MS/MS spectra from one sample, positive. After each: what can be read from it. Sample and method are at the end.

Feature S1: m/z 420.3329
171.1377   100 C10H19O2+
172.1419   12
365.1078   6
Call: Tentative composition C22H46NO6+. Confidence 0.70. Elutes at 490 s.

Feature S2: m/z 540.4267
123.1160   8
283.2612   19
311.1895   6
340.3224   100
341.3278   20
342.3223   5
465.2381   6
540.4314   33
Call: The ion is C31H58NO6+. Elutes at 443 s.

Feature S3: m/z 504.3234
95.0870   5
109.1003   6 C8H13+
263.0459   8 C13H12O4P+
264.0497   5
279.2330   9
319.1106   32 C17H20O4P+
320.1045   7 C16H19NO4P+
375.1727   100 C21H28O4P+
376.1767   36
431.2363   29 C25H36O4P+ (loss of C4H11N)
432.2362   22
453.2152   9
487.2990   14 C29H44O4P+ (loss of NH3)
Call: [M+NH4]+ of C29H43O4P; best candidate, uncertain: CC(C)(C)c1cc2c(c(C(C)(C)C)c1)OP(=O)(O)Oc1c(cc(C(C)(C)C)cc1C(C)(C)C)C2. Confidence 0.59. Elutes at 461 s.
Possible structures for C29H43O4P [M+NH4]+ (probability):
CC(C)(C)c1cc2c(c(C(C)(C)C)c1)OP(=O)(O)Oc1c(cc(C(C)(C)C)cc1C(C)(C)C)C2, p=59%
none of these, p=41%

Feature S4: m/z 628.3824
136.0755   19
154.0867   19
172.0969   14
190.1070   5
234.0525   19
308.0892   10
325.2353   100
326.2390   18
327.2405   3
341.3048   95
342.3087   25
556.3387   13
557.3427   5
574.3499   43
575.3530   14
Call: Losses from the precursor: 3 H2O to 574.3499. By mass alone: 172.0969 C8H14NO3+, 154.0867 C8H12NO2+, 136.0755 C8H10NO+. Elutes at 426 s.

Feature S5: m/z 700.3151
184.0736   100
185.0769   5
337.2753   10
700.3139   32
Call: Not annotated. Elutes at 581 s.

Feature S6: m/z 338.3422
69.0704   17 C5H9+
83.0857   81 C6H11+
93.0696   24 C7H9+
95.0853   34 C7H11+
97.0648   31 C6H9O+
97.1014   66 C7H13+
100.0764   47 C5H10NO+
107.0861   49 C8H11+
109.1007   52 C8H13+
111.0804   33 C7H11O+
111.1178   40 C8H15+
114.0913   49 C6H12NO+
121.1012   48 C9H13+
125.0965   35 C8H13O+
128.1074   35 C7H14NO+
135.1161   95 C10H15+
139.1119   31 C9H15O+
142.1229   35 C8H16NO+
149.1336   48
153.1290   18
163.1478   33 C12H19+
167.1446   18
170.1555   24
177.1633   20 C13H21+
296.3317   23 C20H42N+ (loss of C2H2O)
303.3052   40 C22H39+ (loss of H2O + NH3)
321.3181   46
338.3432   100 C22H44NO+ (precursor)
Call: A weak lead: FA 22:1 amide, C22H43NO, [M+H]+. Confidence 0.68. Elutes at 553 s.

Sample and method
Sample origin: Homo sapiens
Acquired on: maXis
Study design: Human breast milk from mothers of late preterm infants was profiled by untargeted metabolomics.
Preparation in this study: Milk extracted with ethanol; C18 reversed-phase UPLC on a Bruker maXis Impact, positive mode LC-MS/MS.
Clinical group: healthy
Material: breast milk
Extract: ethanol
Method: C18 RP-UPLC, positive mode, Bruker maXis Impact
